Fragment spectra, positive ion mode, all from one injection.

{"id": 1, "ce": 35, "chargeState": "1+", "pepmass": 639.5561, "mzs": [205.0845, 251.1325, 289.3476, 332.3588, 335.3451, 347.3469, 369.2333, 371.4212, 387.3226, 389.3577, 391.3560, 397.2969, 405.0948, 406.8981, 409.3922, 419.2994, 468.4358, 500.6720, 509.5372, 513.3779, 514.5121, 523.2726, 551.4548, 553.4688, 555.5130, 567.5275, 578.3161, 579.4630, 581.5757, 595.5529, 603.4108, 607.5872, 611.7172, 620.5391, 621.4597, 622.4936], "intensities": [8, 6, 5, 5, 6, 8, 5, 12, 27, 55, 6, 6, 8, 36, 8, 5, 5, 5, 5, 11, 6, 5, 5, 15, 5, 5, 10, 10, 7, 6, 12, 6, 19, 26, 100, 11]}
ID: Best ion formula, uncertain: C39H75O6+. This scan alone may not settle the call. Much of the strong signal is not assigned to this ion. Eluted at 5719 s.

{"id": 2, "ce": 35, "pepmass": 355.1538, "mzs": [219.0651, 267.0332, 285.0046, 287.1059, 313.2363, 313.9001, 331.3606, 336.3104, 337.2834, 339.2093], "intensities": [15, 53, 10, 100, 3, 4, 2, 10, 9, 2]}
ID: Best ion formula, uncertain: C21H23O5+. Confidence 0.57. Eluted at 5720 s.
Peak formulas, by exact mass: 287.1059 C20H15O2+; 219.0651 C12H11O4+

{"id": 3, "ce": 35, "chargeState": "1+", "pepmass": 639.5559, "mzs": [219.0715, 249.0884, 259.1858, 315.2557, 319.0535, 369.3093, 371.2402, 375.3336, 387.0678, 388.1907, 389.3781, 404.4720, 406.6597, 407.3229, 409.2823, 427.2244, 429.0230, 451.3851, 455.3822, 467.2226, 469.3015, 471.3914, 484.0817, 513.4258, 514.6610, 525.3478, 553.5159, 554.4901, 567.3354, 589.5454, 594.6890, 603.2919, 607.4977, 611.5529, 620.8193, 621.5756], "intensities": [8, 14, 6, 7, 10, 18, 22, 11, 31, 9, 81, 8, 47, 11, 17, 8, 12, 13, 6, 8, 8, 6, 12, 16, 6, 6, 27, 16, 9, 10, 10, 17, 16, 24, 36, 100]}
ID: Best ion formula, uncertain: C39H75O6+. This scan alone may not settle the call. Much of the strong signal is not assigned to this ion. Eluted at 5721 s.

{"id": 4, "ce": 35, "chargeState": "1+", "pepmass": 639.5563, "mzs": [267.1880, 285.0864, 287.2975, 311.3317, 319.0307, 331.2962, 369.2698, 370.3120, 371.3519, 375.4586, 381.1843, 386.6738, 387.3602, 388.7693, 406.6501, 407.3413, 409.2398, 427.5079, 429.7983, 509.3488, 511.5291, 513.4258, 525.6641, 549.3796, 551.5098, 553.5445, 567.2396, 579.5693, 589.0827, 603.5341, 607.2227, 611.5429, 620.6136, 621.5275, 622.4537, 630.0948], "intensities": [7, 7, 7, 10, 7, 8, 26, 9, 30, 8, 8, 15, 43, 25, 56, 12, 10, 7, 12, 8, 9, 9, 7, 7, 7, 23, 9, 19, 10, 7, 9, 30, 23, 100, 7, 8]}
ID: Best ion formula, uncertain: C39H75O6+. This scan alone may not settle the call. Much of the strong signal is not assigned to this ion. Eluted at 5723 s.

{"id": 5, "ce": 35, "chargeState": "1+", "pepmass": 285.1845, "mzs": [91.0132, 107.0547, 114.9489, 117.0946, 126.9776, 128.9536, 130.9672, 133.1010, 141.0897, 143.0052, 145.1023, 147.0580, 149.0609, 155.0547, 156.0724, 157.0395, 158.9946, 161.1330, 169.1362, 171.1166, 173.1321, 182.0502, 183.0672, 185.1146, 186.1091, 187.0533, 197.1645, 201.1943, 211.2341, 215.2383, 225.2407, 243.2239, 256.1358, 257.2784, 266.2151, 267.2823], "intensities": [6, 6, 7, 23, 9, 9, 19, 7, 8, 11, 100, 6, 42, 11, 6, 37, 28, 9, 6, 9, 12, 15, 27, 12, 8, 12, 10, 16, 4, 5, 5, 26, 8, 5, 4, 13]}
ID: Small ions: 173.1321 C13H17+, 171.1166 C13H15+, 161.1330 C12H17+, 133.1010 C10H13+. No formula scored well. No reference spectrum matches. Eluted at 5727 s.

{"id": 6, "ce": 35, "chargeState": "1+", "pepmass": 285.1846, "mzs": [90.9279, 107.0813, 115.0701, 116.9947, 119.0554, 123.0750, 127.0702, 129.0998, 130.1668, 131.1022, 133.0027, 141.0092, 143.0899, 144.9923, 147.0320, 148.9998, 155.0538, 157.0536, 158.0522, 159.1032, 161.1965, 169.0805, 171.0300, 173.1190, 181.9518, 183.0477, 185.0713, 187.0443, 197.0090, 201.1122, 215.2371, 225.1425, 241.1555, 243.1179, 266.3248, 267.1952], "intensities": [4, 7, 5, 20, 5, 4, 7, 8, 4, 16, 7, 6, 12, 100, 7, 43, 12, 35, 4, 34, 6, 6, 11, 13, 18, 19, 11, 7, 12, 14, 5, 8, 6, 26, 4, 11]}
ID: Best ion formula, uncertain: C19H25O2+. This scan alone may not settle the call. Much of the strong signal is not assigned to this ion. Eluted at 5730 s.

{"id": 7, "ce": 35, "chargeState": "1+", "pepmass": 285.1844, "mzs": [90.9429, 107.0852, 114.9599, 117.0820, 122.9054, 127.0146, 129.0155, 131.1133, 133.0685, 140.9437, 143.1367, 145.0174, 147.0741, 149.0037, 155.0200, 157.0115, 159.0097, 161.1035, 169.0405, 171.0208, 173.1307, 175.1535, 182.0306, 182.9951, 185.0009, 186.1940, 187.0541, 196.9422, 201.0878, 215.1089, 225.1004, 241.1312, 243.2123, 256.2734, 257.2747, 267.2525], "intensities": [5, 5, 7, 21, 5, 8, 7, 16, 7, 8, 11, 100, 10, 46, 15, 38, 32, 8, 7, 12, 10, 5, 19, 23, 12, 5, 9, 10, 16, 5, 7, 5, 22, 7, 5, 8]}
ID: Best ion formula, uncertain: C19H25O2+. This scan alone may not settle the call. Much of the strong signal is not assigned to this ion. Eluted at 5732 s.

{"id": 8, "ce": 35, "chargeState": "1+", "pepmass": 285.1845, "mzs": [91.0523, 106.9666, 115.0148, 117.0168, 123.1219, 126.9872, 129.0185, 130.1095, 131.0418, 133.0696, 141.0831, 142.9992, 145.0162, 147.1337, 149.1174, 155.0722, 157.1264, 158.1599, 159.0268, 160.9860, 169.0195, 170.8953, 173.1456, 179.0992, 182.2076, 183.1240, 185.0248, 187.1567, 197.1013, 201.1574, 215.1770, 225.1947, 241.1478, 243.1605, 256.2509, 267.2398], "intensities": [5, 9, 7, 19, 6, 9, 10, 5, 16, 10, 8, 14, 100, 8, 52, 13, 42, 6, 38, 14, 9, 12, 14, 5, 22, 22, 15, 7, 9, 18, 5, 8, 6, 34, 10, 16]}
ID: Best ion formula, uncertain: C19H25O2+. This scan alone may not settle the call. Much of the strong signal is not assigned to this ion. Eluted at 5736 s.

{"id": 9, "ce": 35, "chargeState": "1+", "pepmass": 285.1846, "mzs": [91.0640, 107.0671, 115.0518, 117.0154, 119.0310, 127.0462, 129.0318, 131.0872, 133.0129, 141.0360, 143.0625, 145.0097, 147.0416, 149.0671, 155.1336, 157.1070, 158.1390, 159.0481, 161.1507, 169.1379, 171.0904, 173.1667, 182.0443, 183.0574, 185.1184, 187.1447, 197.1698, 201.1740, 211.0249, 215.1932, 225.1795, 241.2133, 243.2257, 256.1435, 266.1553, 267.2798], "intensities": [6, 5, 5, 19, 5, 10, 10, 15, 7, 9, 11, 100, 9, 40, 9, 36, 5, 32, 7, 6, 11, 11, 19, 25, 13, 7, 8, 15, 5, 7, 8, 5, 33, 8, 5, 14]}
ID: Best ion formula, uncertain: C19H25O2+. This scan alone may not settle the call. Much of the strong signal is not assigned to this ion. Eluted at 5738 s.

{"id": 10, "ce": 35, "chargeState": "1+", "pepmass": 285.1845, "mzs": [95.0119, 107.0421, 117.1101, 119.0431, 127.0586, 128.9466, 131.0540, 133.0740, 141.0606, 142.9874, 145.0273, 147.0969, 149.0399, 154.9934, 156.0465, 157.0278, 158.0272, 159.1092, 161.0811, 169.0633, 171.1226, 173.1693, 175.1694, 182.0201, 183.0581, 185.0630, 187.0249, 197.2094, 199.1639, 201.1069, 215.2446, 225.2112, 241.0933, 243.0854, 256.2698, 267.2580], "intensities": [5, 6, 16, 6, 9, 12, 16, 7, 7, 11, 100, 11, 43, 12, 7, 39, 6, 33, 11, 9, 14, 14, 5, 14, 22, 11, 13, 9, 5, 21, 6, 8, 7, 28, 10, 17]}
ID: Best ion formula, uncertain: C19H25O2+. This scan alone may not settle the call. Much of the strong signal is not assigned to this ion. Eluted at 5740 s.

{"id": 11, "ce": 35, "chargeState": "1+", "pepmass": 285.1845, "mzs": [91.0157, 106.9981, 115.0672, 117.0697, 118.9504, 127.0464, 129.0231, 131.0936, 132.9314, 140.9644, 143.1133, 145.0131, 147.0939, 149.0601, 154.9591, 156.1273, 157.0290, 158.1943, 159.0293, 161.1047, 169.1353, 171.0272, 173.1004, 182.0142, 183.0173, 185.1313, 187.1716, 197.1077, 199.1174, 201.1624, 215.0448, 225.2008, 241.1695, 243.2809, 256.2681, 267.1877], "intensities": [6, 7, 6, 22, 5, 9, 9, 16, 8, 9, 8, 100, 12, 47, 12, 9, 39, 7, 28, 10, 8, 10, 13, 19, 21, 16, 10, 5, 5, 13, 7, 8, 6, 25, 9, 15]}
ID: Best ion formula, uncertain: C19H25O2+. Much of the strong signal is not assigned to this ion. Eluted at 5742 s.

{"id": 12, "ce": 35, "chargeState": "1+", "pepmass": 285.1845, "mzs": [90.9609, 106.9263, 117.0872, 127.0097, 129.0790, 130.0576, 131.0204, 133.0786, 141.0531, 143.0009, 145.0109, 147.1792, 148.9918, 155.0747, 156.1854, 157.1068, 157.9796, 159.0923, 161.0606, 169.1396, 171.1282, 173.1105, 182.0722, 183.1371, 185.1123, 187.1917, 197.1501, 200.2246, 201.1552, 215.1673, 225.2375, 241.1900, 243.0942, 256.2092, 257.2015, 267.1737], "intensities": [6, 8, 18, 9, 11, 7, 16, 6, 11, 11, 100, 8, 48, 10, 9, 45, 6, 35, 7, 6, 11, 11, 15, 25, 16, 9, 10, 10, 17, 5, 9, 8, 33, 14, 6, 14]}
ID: Best ion formula, uncertain: C19H25O2+. Much of the strong signal is not assigned to this ion. Eluted at 5744 s.

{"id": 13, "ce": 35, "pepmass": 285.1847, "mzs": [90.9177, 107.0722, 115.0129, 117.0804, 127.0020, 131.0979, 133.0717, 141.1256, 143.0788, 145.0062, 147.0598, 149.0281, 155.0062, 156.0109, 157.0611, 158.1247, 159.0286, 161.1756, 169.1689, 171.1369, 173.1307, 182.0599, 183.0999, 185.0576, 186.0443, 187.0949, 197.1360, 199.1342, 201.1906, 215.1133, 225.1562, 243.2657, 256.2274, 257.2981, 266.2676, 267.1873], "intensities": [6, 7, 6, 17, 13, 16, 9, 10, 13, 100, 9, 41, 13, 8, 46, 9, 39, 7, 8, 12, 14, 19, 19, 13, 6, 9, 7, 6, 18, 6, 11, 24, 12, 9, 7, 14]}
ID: Best ion formula, uncertain: C19H25O2+. This scan alone may not settle the call. Much of the strong signal is not assigned to this ion. Eluted at 5746 s.

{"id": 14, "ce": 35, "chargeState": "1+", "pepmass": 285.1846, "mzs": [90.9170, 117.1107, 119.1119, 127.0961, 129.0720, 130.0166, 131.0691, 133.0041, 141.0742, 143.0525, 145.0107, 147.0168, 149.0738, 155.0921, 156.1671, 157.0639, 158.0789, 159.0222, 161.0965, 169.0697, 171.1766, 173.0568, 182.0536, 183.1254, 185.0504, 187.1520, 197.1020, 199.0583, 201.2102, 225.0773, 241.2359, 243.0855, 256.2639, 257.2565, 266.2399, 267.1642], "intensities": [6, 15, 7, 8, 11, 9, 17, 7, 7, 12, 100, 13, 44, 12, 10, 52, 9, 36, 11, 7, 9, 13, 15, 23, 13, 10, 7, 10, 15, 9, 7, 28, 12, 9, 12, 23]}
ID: Best ion formula, uncertain: C19H25O2+. This scan alone may not settle the call. Much of the strong signal is not assigned to this ion. Eluted at 5748 s.

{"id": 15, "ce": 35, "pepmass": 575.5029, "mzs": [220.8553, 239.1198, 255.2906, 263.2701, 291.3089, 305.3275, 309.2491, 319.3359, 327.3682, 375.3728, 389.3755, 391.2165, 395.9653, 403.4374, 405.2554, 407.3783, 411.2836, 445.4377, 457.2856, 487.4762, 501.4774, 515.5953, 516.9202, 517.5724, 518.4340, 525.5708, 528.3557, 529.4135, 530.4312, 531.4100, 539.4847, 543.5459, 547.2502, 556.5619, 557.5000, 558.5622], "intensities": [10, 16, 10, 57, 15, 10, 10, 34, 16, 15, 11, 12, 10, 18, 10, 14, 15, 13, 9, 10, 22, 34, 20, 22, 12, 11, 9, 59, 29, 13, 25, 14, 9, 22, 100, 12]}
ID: Best ion formula, uncertain: C37H67O4+. Much of the strong signal is not assigned to this ion. Eluted at 5755 s.

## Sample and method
Listed for the study as a whole: Petroselinum crispum, blank sample
Mass spectrometer: LTQ-FT (Thermo Fisher Scientific)
Sample metadata: tissue: root; cultivar: Paramount; organism: Petroselinum crispum; treatment: cultivation shelf grown, 34S labeled
Study: LC-MS analysis of parsley
Repository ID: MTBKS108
